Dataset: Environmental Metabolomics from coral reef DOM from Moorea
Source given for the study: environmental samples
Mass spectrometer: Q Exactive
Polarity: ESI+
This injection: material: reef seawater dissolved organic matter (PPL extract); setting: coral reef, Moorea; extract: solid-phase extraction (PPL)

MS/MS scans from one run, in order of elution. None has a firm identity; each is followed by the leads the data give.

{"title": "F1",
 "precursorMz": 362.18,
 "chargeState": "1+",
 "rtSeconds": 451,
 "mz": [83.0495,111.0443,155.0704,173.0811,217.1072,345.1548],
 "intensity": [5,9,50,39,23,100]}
Low-mass fragments fit 173.0811 C8H13O4+, 155.0704 C8H11O3+, 111.0443 C6H7O2+. Formula: undetermined. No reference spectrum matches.

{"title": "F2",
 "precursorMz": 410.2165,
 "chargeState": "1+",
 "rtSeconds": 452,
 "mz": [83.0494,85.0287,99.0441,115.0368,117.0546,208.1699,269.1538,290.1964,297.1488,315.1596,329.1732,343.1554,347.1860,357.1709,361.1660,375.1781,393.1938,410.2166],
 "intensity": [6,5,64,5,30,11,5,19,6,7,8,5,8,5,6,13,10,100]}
Low-mass fragments fit 117.0546 C5H9O3+, 99.0441 C5H7O2+, 85.0287 C4H5O2+, 83.0494 C5H7O+. Formula: undetermined. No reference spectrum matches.

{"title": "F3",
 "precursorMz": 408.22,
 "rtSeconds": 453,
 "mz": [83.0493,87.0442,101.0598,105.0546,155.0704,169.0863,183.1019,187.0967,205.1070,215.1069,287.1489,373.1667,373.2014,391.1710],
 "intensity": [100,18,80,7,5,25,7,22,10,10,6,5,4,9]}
Low-mass fragments fit 169.0863 C9H13O3+, 105.0546 C4H9O3+, 101.0598 C5H9O2+, 87.0442 C4H7O2+, 83.0493 C5H7O+. Formula: undetermined. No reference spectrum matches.

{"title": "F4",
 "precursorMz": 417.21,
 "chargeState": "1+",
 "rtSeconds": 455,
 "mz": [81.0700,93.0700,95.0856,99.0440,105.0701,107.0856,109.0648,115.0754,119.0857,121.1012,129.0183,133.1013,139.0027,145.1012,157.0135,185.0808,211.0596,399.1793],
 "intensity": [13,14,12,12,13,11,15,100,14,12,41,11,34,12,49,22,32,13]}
Low-mass fragments fit 157.0135 C6H5O5+, 145.1012 C11H13+, 133.1013 C10H13+, 129.0183 C5H5O4+, 121.1012 C9H13+, 119.0857 C9H11+, 115.0754 C6H11O2+, 109.0648 C7H9O+, 107.0856 C8H11+, 105.0701 C8H9+, 99.0440 C5H7O2+, 95.0856 C7H11+, 93.0700 C7H9+, 81.0700 C6H9+. Formula: undetermined. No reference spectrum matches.

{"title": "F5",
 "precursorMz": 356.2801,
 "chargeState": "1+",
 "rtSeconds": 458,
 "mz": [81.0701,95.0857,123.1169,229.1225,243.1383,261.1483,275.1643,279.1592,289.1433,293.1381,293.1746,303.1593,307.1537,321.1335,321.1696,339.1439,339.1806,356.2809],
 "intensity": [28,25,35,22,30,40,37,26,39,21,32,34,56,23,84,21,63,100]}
Low-mass fragments fit 123.1169 C9H15+, 95.0857 C7H11+, 81.0701 C6H9+. Formula: undetermined. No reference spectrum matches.

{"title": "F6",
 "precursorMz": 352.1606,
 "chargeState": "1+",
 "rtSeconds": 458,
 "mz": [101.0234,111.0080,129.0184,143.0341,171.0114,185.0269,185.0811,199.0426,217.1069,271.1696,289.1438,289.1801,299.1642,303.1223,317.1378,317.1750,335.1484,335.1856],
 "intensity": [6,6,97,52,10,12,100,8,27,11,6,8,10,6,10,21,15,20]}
Low-mass fragments fit 143.0341 C6H7O4+, 129.0184 C5H5O4+, 111.0080 C5H3O3+, 101.0234 C4H5O3+. Formula: undetermined. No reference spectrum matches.

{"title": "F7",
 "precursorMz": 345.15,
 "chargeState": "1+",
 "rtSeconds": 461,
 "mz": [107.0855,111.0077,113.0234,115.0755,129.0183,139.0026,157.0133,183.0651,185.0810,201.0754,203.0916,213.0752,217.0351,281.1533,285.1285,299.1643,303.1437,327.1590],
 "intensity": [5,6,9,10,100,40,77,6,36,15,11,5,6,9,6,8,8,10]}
Low-mass fragments fit 157.0133 C6H5O5+, 129.0183 C5H5O4+, 115.0755 C6H11O2+, 113.0234 C5H5O3+, 111.0077 C5H3O3+, 107.0855 C8H11+. Formula: undetermined. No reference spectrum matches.

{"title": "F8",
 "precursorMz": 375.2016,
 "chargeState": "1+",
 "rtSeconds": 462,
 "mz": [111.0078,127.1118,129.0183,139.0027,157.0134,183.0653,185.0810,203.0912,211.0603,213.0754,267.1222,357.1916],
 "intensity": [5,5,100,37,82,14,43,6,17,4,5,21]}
Low-mass fragments fit 157.0134 C6H5O5+, 129.0183 C5H5O4+, 127.1118 C8H15O+, 111.0078 C5H3O3+. Formula: undetermined. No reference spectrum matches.

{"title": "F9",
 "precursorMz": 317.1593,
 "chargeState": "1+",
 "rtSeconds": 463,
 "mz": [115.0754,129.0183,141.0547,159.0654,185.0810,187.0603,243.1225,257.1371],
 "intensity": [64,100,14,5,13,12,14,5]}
Low-mass fragments fit 159.0654 C7H11O4+, 141.0547 C7H9O3+, 129.0183 C5H5O4+, 115.0754 C6H11O2+. Formula: undetermined. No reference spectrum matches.

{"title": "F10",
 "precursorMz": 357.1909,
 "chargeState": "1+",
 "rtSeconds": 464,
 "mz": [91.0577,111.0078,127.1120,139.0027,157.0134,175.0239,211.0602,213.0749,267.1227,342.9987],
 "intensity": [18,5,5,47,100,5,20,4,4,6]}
Low-mass fragments fit 157.0134 C6H5O5+, 127.1120 C8H15O+. Formula: undetermined. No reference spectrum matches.

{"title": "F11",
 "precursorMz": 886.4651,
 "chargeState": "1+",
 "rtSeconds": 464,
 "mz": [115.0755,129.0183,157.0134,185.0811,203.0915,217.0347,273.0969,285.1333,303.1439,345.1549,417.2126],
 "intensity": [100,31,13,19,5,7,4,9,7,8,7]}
Low-mass fragments fit 157.0134 C6H5O5+, 129.0183 C5H5O4+, 115.0755 C6H11O2+. Formula: undetermined. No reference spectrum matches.

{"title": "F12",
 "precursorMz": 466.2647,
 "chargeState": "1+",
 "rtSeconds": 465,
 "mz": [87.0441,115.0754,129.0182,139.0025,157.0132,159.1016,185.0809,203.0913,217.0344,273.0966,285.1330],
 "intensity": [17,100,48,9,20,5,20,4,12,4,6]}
Low-mass fragments fit 157.0132 C6H5O5+, 115.0754 C6H11O2+, 87.0441 C4H7O2+. Formula: undetermined. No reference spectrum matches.

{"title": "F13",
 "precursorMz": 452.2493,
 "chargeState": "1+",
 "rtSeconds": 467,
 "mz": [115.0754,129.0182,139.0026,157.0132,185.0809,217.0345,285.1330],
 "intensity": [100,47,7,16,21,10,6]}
Low-mass fragments fit 157.0132 C6H5O5+, 115.0754 C6H11O2+. Formula: undetermined. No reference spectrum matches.

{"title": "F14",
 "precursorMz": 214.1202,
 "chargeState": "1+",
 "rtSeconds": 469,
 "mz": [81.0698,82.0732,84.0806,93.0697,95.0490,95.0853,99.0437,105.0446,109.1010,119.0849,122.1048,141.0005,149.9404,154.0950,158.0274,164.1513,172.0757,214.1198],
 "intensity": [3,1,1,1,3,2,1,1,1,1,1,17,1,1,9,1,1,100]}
Low-mass fragments fit 109.1010 C8H13+, 95.0853 C7H11+, 95.0490 C6H7O+, 93.0697 C7H9+, 81.0698 C6H9+. Formula: undetermined. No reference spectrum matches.

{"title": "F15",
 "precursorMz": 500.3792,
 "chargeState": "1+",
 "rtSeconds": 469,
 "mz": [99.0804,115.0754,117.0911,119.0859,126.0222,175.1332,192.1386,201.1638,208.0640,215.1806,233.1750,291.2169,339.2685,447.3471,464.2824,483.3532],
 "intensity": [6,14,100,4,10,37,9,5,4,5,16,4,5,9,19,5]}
Low-mass fragments fit 117.0911 C6H13O2+, 115.0754 C6H11O2+, 99.0804 C6H11O+. Formula: undetermined. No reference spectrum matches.
